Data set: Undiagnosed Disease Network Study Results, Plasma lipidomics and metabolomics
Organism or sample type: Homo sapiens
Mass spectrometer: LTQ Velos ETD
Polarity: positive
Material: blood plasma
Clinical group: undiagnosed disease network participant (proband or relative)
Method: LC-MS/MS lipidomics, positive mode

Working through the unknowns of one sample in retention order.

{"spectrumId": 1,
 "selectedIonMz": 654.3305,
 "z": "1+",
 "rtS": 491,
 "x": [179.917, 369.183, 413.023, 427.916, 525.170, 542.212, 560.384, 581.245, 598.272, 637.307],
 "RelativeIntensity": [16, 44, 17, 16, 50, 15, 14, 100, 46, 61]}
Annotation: Tentative composition C33H54NO8P2+. A better scan would help confirm this.

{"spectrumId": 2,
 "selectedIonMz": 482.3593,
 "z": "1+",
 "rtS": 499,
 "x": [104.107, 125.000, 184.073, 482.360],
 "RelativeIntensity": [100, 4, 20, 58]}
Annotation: Likely the lipid LPC O-16:0 (C24H52NO6P, [M+H]+).
Annotated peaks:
  104.107: C5H14NO+
  184.073: C5H15NO4P+
  482.360: C24H53NO6P+ precursor

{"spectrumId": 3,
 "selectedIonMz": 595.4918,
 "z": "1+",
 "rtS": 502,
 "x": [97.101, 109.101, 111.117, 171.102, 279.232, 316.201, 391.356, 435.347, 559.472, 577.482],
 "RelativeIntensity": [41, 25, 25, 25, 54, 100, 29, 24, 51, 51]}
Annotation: Composition C36H67O6+; not identified further. Another ion of the same compound would help confirm this.
Annotated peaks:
  97.101: C7H13+
  109.101: C8H13+
  111.117: C8H15+
  171.102: C9H15O3+
  279.232: C18H31O2+
  391.356: C26H47O2+
  435.347: C27H47O4+
  559.472: C36H63O4+ (loss of 2 H2O)
  577.482: C36H65O5+ (loss of H2O)

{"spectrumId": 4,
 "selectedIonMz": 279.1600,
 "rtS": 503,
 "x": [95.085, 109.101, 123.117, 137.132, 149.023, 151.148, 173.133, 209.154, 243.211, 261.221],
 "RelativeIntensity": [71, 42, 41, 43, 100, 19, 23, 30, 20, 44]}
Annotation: Likely formula C16H22O4 ([M+H]+, ion C16H23O4+). Class: Benzene and substituted derivatives.
Annotated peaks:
  95.085: C7H11+
  109.101: C8H13+
  123.117: C9H15+
  137.132: C10H17+
  149.023: C8H5O3+
  151.148: C11H19+
  173.133: C13H17+
  209.154: C13H21O2+ (loss of C3H2O2)
Candidates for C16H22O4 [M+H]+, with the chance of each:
  Dibutyl phthalate, CCCCOC(=O)c1ccccc1C(=O)OCCCC, p=0.30
  Diisobutyl phthalate, CC(C)COC(=O)c1ccccc1C(=O)OCC(C)C, p=0.10
  MEHP, CCCCC(CC)COC(=O)c1ccccc1C(=O)O, p=0.04
  something else, p=0.56

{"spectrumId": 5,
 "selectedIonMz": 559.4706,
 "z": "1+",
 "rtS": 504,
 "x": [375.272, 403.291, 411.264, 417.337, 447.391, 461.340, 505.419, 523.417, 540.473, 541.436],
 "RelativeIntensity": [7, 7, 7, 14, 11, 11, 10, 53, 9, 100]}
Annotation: Composition C36H63O4+; not identified further. A better scan would help confirm this. Some main peaks are unassigned, so the spectrum may be mixed.

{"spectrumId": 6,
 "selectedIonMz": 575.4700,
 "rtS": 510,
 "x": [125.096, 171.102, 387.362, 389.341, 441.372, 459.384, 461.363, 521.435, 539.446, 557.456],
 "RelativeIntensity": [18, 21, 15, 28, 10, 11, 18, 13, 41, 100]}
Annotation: Small ions: 171.102 C9H15O3+, 125.096 C8H13O+.

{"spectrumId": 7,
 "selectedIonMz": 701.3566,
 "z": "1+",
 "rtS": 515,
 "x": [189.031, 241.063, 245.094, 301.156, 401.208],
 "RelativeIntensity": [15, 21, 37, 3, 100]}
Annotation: Tentative composition C35H59O10P2+.
Annotated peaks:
  189.031: C7H10O4P+
  241.063: C11H14O4P+
  245.094: C11H18O4P+
  401.208: C20H34O6P+

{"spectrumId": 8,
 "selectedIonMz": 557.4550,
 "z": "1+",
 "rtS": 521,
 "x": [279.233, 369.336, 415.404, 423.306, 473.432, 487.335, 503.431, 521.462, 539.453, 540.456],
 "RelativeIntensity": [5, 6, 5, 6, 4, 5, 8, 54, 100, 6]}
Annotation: Tentative composition C36H61O4+.

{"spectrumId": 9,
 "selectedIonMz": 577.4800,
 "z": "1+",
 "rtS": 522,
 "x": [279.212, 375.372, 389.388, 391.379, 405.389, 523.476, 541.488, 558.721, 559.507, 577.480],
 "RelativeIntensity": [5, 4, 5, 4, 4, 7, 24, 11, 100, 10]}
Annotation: Tentative composition C36H65O5+. A better scan would help confirm this. Some main peaks are unassigned, so the spectrum may be mixed.

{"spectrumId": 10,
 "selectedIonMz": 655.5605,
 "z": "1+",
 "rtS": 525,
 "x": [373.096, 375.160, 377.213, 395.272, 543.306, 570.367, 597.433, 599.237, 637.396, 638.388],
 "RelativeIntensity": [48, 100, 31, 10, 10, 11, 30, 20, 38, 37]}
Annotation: Tentative composition C38H75N2O6+. A better scan would help confirm this.

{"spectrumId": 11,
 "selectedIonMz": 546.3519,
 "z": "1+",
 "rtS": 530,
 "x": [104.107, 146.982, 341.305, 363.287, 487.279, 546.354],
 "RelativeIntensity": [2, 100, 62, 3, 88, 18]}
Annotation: Likely the lipid LPC 18:0 (C26H54NO7P, [M+Na]+).
Annotated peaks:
  146.982: C2H5NaO4P+
  341.305: C21H41O3+
  487.279: C23H45NaO7P+ (loss of C3H9N)
  546.354: C26H54NNaO7P+ precursor

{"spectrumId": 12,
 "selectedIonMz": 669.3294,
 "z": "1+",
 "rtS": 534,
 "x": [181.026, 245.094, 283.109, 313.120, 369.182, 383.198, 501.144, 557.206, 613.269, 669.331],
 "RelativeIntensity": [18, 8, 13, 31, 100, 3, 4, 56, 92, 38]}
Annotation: Mass differences fit C4H8 to 613.269. Ranked ion formulas (unconfirmed): C41H46N2NaO5+, score 0.16.

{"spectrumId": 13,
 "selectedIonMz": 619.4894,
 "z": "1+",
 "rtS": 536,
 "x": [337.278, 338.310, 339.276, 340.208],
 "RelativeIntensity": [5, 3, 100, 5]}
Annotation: Tentative composition C36H68NaO6+. A better scan would help confirm this. Some main peaks are unassigned, so the spectrum may be mixed.

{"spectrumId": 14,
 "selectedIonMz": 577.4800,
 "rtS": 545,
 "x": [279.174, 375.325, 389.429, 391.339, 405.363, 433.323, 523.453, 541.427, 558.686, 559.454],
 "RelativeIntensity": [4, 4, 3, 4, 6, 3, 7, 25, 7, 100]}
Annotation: Composition C36H65O5+; not identified further. A better scan would help confirm this. Some main peaks are unassigned, so the spectrum may be mixed.

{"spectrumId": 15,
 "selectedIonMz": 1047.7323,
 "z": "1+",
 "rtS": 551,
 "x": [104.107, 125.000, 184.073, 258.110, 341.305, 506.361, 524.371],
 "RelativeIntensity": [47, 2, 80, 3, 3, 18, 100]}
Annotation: Composition C52H109N2O14P2+; not identified further. Class: Glycerophospholipids.
Annotated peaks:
  104.107: C5H14NO+
  184.073: C5H15NO4P+

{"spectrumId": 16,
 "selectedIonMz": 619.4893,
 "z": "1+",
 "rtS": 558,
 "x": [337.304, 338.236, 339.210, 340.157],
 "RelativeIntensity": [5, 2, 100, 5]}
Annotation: Tentative composition C36H68NaO6+. A better scan would help confirm this.

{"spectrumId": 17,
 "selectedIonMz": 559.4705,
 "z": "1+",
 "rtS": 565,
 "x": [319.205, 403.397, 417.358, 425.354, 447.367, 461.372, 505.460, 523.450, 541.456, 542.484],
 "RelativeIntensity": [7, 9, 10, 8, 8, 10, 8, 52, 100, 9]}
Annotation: Tentative composition C36H63O4+.

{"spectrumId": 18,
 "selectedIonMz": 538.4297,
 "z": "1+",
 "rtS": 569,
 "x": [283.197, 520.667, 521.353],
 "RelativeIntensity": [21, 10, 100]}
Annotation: Composition C28H60NO8+; not identified further. A better scan would help confirm this. Some main peaks are unassigned, so the spectrum may be mixed.

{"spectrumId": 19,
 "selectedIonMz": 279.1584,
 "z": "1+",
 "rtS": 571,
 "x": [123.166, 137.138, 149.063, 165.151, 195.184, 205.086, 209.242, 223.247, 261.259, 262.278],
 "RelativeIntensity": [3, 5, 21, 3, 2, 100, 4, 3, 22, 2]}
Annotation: Likely formula C16H22O4 ([M+H]+, ion C16H23O4+). A better scan would help confirm this.
Annotated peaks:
  205.086: C12H13O3+ (loss of C4H10O)
Candidates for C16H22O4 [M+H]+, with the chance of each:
  Dibutyl phthalate, CCCCOC(=O)c1ccccc1C(=O)OCCCC, p=0.30
  Diisobutyl phthalate, CC(C)COC(=O)c1ccccc1C(=O)OCC(C)C, p=0.09
  MEHP, CCCCC(CC)COC(=O)c1ccccc1C(=O)O, p=0.04
  something else, p=0.57

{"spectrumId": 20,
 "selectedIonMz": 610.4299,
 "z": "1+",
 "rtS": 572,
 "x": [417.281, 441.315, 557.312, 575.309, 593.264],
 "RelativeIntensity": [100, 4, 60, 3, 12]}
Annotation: Tentative composition C34H60NO8+. A better scan would help confirm this.

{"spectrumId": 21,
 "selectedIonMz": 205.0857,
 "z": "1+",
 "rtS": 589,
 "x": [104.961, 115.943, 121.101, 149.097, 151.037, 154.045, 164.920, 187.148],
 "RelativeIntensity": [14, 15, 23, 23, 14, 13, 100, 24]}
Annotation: Tentative composition C12H13O3+. A better scan would help confirm this.

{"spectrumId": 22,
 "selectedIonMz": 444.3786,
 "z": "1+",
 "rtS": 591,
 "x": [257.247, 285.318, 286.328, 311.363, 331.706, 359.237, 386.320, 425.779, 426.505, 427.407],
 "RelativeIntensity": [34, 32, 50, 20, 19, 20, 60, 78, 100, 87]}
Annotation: Tentative composition C24H50N3O4+. A better scan would help confirm this. Some main peaks are unassigned, so the spectrum may be mixed.

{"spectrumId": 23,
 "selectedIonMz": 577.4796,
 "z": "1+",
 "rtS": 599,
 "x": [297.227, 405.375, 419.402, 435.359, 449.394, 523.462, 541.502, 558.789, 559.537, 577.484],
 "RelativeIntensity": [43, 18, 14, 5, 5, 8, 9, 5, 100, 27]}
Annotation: Composition C36H65O5+; not identified further. A better scan would help confirm this. Some main peaks are unassigned, so the spectrum may be mixed.

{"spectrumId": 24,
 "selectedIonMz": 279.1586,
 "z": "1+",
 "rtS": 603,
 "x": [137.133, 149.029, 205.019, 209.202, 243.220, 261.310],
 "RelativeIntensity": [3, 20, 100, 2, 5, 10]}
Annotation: Composition C16H23O4+; not identified further. A better scan would help confirm this. Some main peaks are unassigned, so the spectrum may be mixed.

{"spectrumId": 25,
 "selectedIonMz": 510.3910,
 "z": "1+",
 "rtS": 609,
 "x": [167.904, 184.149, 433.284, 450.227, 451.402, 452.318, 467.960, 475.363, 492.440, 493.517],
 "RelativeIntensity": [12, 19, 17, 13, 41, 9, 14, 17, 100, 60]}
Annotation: Tentative composition C26H57NO6P+. A better scan would help confirm this. Some main peaks are unassigned, so the spectrum may be mixed.

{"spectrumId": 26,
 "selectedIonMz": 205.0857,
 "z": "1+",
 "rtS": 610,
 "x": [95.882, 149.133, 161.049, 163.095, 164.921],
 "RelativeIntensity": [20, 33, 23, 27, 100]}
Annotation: Tentative composition C12H13O3+. A better scan would help confirm this.

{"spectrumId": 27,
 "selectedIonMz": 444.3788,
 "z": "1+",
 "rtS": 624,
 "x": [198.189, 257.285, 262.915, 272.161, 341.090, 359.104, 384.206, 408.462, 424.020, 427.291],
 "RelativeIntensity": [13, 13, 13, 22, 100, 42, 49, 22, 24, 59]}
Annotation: Reads as siloxane background ion. A better scan would help confirm this.

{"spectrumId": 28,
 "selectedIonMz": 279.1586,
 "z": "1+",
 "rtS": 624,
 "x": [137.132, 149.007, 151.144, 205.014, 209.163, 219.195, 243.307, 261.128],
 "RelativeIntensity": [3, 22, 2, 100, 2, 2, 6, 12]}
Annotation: Composition C16H23O4+; not identified further. A better scan would help confirm this. Some main peaks are unassigned, so the spectrum may be mixed.

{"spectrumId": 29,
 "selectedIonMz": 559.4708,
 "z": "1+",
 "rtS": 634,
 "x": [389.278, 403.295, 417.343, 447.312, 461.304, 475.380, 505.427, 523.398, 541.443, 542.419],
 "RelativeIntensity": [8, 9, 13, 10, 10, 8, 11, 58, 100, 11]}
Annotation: Composition C36H63O4+; not identified further. A better scan would help confirm this. Some main peaks are unassigned, so the spectrum may be mixed.

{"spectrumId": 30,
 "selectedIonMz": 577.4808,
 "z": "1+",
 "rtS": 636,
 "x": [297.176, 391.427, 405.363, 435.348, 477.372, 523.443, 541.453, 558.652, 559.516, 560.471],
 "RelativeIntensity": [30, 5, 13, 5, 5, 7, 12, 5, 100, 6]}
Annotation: Tentative composition C36H65O5+. A better scan would help confirm this. Some main peaks are unassigned, so the spectrum may be mixed.
